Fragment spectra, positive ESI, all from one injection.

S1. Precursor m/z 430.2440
strong (>30%): 216.122 [C10H18NO4+] 159.065 [C7H11O4+ from *CCOC(=O)CCC(=O)OC]
medium (5-30%): 430.240 [C21H36NO8+ (precursor)] 242.141 217.127 176.090 123.117 [C9H15+] 115.039 [C5H7O3+ from *C(=O)CCC(=O)OC]
weak (<5%): 102.093
Result: [M+H]+ of C21H35NO8, probably COC(=O)CCC(=O)OCCN1C(C)(C)CC(OC(=O)CCC(=O)OC)CC1(C)C. Likely class: Carboxylic acids and derivatives. Elutes at 3.9 min.
Candidates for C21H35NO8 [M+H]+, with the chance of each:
0.78 COC(=O)CCC(=O)OCCN1C(C)(C)CC(OC(=O)CCC(=O)OC)CC1(C)C
0.22 something else

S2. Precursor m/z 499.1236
strong (>30%): 163.038 [C9H7O3+]
medium (5-30%): 319.086 285.187 164.041 145.028 [C9H5O2+] 135.043 [C8H7O2+] 86.098
weak (<5%): 286.190 159.089 110.070
Result: The ion is C25H23O11+. This scan alone may not settle the call. Elutes at 4.0 min.

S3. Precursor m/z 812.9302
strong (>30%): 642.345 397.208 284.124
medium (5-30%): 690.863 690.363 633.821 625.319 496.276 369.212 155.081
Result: Fragments with one fitting formula: 155.081 C7H11N2O2+. Elutes at 4.0 min.

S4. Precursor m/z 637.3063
strong (>30%): 637.307 [C33H51O8P2+ (precursor)] 582.247 581.244 [C29H43O8P2+ loss of C4H8] 393.087 [C15H23O8P2+]
medium (5-30%): 583.249 526.183 525.183 338.027 337.024 [C11H15O8P2+] 147.116 [C11H15+]
Result: Tentative composition C33H51O8P2+. Elutes at 8.8 min.
Candidates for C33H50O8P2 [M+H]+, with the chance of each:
0.47 CC(C)(C)c1ccc(OP2(=O)OCC3(CO2)COP(=O)(Oc2ccc(C(C)(C)C)cc2C(C)(C)C)OC3)c(C(C)(C)C)c1
0.53 something else

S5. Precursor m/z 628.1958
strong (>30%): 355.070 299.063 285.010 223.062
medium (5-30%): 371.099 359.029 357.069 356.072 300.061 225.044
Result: Likely siloxane background ion. Elutes at 9.5 min.

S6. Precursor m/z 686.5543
strong (>30%): 250.254 [C17H32N+]
medium (5-30%): 668.542 [C39H74NO7+ loss of H2O] 507.499 506.494 [C33H64NO2+] 488.484 [C33H62NO+] 268.263 [C17H34NO+] 264.270 [C18H34N+] 251.257 238.253 [C16H32N+]
Result: Tentatively the lipid HexCer 33:1;O2 (C39H75NO8, [M+H]+). Elutes at 10.2 min.

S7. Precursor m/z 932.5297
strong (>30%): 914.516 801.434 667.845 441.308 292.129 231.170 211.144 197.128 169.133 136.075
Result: Neutral losses: H2O to 914.516. Fragments with one fitting formula: 169.133 C9H17N2O+. Elutes at 5.5 min.

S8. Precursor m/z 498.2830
strong (>30%): 313.273 [C19H37O3+]
medium (5-30%): 457.231 337.275 [C21H37O3+] 326.267 [C19H36NO3+] 315.281 314.275 184.071 173.022 [C3H10O6P+] 155.012 88.041
Result: Likely the lipid LPS 16:0 (C22H44NO9P, [M+H]+). Elutes at 6.9 min.

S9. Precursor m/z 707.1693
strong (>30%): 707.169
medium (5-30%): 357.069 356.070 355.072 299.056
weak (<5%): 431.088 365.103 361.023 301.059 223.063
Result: Likely siloxane background ion. This scan alone may not settle the call. Elutes at 10.0 min.

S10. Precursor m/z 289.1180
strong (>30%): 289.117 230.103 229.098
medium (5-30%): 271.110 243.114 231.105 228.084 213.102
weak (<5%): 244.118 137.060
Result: The ion is C15H17N2O4+. This scan alone may not settle the call. Elutes at 3.6 min.

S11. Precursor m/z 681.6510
strong (>30%): 646.634 645.630 [C42H81N2O2+ loss of 2 H2O] 381.384 [C24H49N2O+]
medium (5-30%): 663.642 [C42H83N2O3+ loss of H2O] 647.637 382.387 365.359 364.358 [C24H46NO+] 100.112 [C6H14N+]
Result: [M+H]+ of C42H84N2O4; a weak lead is CCCCCCC(O)CCCCCCCCCCC(=O)NCCCCCCNC(=O)CCCCCCCCCCC(O)CCCCCC or something close to it. Likely class: Fatty Acyls. Elutes at 9.6 min.
Candidates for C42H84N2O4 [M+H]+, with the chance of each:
0.51 CCCCCCC(O)CCCCCCCCCCC(=O)NCCCCCCNC(=O)CCCCCCCCCCC(O)CCCCCC
0.04 CCCCCCCCC(O)CCCCCCCCC(=O)NCCCCCCNC(=O)CCCCCCCCC(O)CCCCCCCC
0.45 something else

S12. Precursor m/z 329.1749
strong (>30%): 329.175 [C20H25O4+ (precursor)]
medium (5-30%): 293.149 267.138 [C18H19O2+ loss of C2H6O2] 253.123 [C17H17O2+ loss of C3H8O2] 251.109 213.090 [C14H13O2+] 161.059 [C10H9O2+] 147.043 [C9H7O2+] 137.059 [C8H9O2+] 123.044 [C7H7O2+]
Result: Likely formula C20H24O4 ([M+H]+, ion C20H25O4+). Elutes at 4.4 min.

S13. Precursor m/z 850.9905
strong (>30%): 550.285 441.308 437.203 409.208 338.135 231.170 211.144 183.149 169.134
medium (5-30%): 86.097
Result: Fragments with one fitting formula: 169.134 C9H17N2O+, 86.097 C5H12N+. Often a marker: 86.097 (leucine or isoleucine immonium); isomers are possible. Elutes at 5.1 min.

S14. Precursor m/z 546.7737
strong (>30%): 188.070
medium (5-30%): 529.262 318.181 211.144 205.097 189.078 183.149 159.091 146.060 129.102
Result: Fragments with one fitting formula: 159.091 C10H11N2+, 129.102 C6H13N2O+. Often a marker: 159.091 (tryptophan immonium); isomers are possible. Elutes at 4.1 min.

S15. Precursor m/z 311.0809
strong (>30%): 156.076 [C6H10N3O2+ from *Nc1cc(OC)nc(OC)n1] 156.011 [C6H6NO2S+ from *S(=O)(=O)c1ccc(N)cc1] 108.045 [C6H6NO+]
medium (5-30%): 311.082 [C12H15N4O4S+ (precursor)] 245.103 [C12H13N4O2+ loss of H2O2S] 218.022 [C6H8N3O4S+ from *S(=O)(=O)Nc1cc(OC)nc(OC)n1] 173.058 [C9H7N3O+•] 155.069 154.061 [C6H8N3O2+ from *Nc1cc(OC)nc(OC)n1] 92.050 [C6H6N+ from *c1ccc(N)cc1]
Result: [M+H]+ of C12H14N4O4S, probably Sulfadimethoxine, COc1cc(NS(=O)(=O)c2ccc(N)cc2)nc(OC)n1. Elutes at 4.4 min.
Candidates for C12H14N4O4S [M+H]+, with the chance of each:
0.78 Sulfadimethoxine, COc1cc(NS(=O)(=O)c2ccc(N)cc2)nc(OC)n1
0.09 sulphamoprine, COc1cc(OC)nc(NS(=O)(=O)c2ccc(N)cc2)n1
0.05 Sulfadoxine, COc1ncnc(NS(=O)(=O)c2ccc(N)cc2)c1OC
0.08 something else

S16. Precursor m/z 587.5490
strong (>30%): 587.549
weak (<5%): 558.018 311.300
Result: The ion is C36H72N2NaO2+. This ion alone may not settle the call. Elutes at 8.9 min.

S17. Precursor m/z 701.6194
strong (>30%): 665.598 [C44H77N2O2+ loss of 2 H2O] 401.353 [C26H45N2O+] 384.327 [C26H42NO+]
medium (5-30%): 666.602 402.356 385.330 355.301 [C25H39O+]
weak (<5%): 667.604 386.336
Result: Tentative composition C44H81N2O4+. Elutes at 9.6 min.
Candidates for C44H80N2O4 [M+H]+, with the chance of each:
0.28 CCCCCCC(O)CCCCCCCCCCC(=O)NCc1cccc(CNC(=O)CCCCCCCCCCC(O)CCCCCC)c1
0.17 CCCCCCC(O)CCCCCCCCCCC(=O)NCc1ccc(CNC(=O)CCCCCCCCCCC(O)CCCCCC)cc1
0.03 CCCCCCCC(O)CCCCCCCCCC(=O)NCc1cccc(CNC(=O)CCCCCCCCCC(O)CCCCCCC)c1
0.52 something else

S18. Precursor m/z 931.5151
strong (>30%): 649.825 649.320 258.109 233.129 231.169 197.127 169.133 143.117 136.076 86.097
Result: Fragments with one fitting formula: 136.076 C8H10NO+, 86.097 C5H12N+. Often a marker: 136.076 (tyrosine immonium), 86.097 (leucine or isoleucine immonium); isomers are possible. Elutes at 5.4 min.

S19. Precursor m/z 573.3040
strong (>30%): 313.273 [C19H37O3+]
medium (5-30%): 314.276 261.036 [C6H14O9P+] 155.010 [C3H8O5P+]
weak (<5%): 239.236 [C16H31O+]
Result: Likely the lipid LPI 16:0 (C25H49O12P, [M+H]+). Elutes at 6.7 min.

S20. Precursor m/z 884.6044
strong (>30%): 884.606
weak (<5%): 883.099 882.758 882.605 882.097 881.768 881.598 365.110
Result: The ion is C46H87NNaO13+. This ion alone may not settle the call. Elutes at 10.1 min.

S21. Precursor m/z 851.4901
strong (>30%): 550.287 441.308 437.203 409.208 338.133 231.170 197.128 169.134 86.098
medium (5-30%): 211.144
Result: Fragments with one fitting formula: 169.134 C9H17N2O+. Elutes at 5.2 min.

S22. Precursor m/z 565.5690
strong (>30%): 310.310 [C20H40NO+] 282.280 [C18H36NO+]
medium (5-30%): 565.571 [C36H73N2O2+ (precursor)] 327.337 [C20H43N2O+] 311.312 309.327 [C20H41N2+] 300.309 299.305 [C18H39N2O+] 283.286 281.298
Result: [M+H]+ of C36H72N2O2; a weak lead is N-[2-(hexadecanoylamino)ethyl]octadecanamide, CCCCCCCCCCCCCCCCCC(=O)NCCNC(=O)CCCCCCCCCCCCCCC or something close to it. Elutes at 9.1 min.
Candidates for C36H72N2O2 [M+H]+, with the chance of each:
0.43 N-[2-(hexadecanoylamino)ethyl]octadecanamide, CCCCCCCCCCCCCCCCCC(=O)NCCNC(=O)CCCCCCCCCCCCCCC
0.57 something else

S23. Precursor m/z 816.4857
strong (>30%): 573.312 572.309 [C29H42N5O7+] 502.275 501.271 473.277 [C25H37N4O5+] 338.207 136.075 [C8H10NO+]
medium (5-30%): 685.392 348.192 235.108 [C12H15N2O3+]
Result: Likely formula C41H65N7O10 ([M+H]+, ion C41H66N7O10+). Elutes at 5.5 min.

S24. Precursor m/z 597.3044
strong (>30%): 337.274 [C21H37O3+]
medium (5-30%): 338.276 335.073 [C9H20O11P+] 263.236 [C18H31O+] 173.021 [C3H10O6P+] 155.010 [C3H8O5P+]
weak (<5%): 261.036 [C6H14O9P+] 98.983 [H4O4P+]
Result: Tentatively the lipid LPI 18:2 (C27H49O12P, [M+H]+). Elutes at 6.6 min.

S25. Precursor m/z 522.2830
strong (>30%): 337.274 [C21H37O3+]
medium (5-30%): 350.269 [C21H36NO3+] 338.277 263.236 [C18H31O+] 173.021 [C3H10O6P+] 155.009 [C3H8O5P+] 109.099 98.985 [H4O4P+] 88.040
weak (<5%): 95.085 [C7H11+]
Result: Likely the lipid LPS 18:2 (C24H44NO9P, [M+H]+). Elutes at 6.7 min.

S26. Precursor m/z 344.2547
strong (>30%): 199.181 [C11H23N2O+] 86.097 [C5H12N+]
medium (5-30%): 231.170 [C11H23N2O3+] 146.059 [C9H8NO+] 120.081 [C8H10N+] 87.101
weak (<5%): 227.177
Result: [M+H]+ of C17H33N3O4; a weak lead is Leu-Leu-Val, CC(C)CC(N)C(=O)NC(CC(C)C)C(=O)NC(C(=O)O)C(C)C or something close to it. This scan alone may not settle the call. Elutes at 3.5 min.

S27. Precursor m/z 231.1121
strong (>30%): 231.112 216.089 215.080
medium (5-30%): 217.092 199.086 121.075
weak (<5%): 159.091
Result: Tentative composition C13H15N2O2+. This spectrum alone may not be enough to confirm it. Elutes at 4.0 min.

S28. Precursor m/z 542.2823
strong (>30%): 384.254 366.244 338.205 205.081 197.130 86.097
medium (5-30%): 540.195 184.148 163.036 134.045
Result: The ion is C24H40N5O9+. This scan alone may not settle the call. Elutes at 3.9 min.

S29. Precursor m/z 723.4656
strong (>30%): 438.297 [C23H40N3O5+] 325.212 173.091 [C7H13N2O3+]
medium (5-30%): 439.299 437.182 [C22H29O9+] 326.215 297.219 [C19H27N3+•] 286.177 [C13H24N3O4+] 174.095 86.097 [C5H12N+]
Result: Likely formula C36H62N6O9 ([M+H]+, ion C36H63N6O9+). Elutes at 6.3 min.

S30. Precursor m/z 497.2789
strong (>30%): 497.278 [C32H37N2O3+ (precursor)]
medium (5-30%): 441.216 [C28H29N2O3+ loss of C4H8]
weak (<5%): 442.222 385.154 [C24H21N2O3+]
Result: Likely formula C32H36N2O3 ([M+H]+, ion C32H37N2O3+). This scan alone may not settle the call. Elutes at 8.2 min.

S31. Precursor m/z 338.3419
strong (>30%): 338.342 [C22H44NO+ (precursor)] 149.132 [C11H17+] 135.116 [C10H15+] 121.100 [C9H13+] 114.091 [C6H12NO+] 111.116 [C8H15+] 100.076 [C5H10NO+] 97.102 95.086 [C7H11+] 83.086 [C6H11+]
Result: Likely formula C22H43NO ([M+H]+, ion C22H44NO+). Likely class: Fatty Acyls. Elutes at 9.7 min.

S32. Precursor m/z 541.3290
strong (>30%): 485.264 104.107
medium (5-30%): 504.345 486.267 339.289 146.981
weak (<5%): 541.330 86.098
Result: Neutral losses: C4H8 to 485.264. Fragments with one fitting formula: 104.107 C5H14NO+. Often a marker: 104.107 (choline); isomers are possible. Elutes at 7.2 min.

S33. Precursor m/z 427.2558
strong (>30%): 197.128 [C10H17N2O2+] 86.097 [C5H12N+]
medium (5-30%): 225.122 [C11H17N2O3+] 203.139 [C9H19N2O3+] 199.181 [C11H23N2O+] 198.131 185.129 [C9H17N2O2+] 157.133 [C8H17N2O+] 141.064 84.045 [C4H6NO+]
Result: Likely formula C20H34N4O6 ([M+H]+, ion C20H35N4O6+). Elutes at 4.0 min.
Candidates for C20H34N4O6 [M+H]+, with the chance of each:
0.07 CC(C)CC(NC(=O)C(CC(C)C)NC(=O)C1CCC(=O)N1)C(=O)NC(C)C(=O)O (in silico)
0.05 CCC(C)C(NC(=O)C1CCC(=O)N1)C(=O)NC(C(=O)NC(C)C(=O)O)C(C)CC (in silico)
0.03 CCC(C)C(NC(=O)C1CCC(=O)N1)C(=O)NC(CC(C)C)C(=O)NC(C)C(=O)O (in silico)
0.85 something else

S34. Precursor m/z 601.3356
strong (>30%): 341.306 [C21H41O3+]
medium (5-30%): 342.309 155.010 [C3H8O5P+]
weak (<5%): 335.075
Result: Likely the lipid LPI 18:0 (C27H53O12P, [M+H]+). Elutes at 7.3 min.

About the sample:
Source given for the study: food metagenome
Instrument: maXis
Run details: material: food and beverage; extract: ethanol; method: C18 RP-UHPLC, Bruker maXis Impact Q-TOF, positive mode LC-MS/MS
Title: Global Foodomics dataset 3500
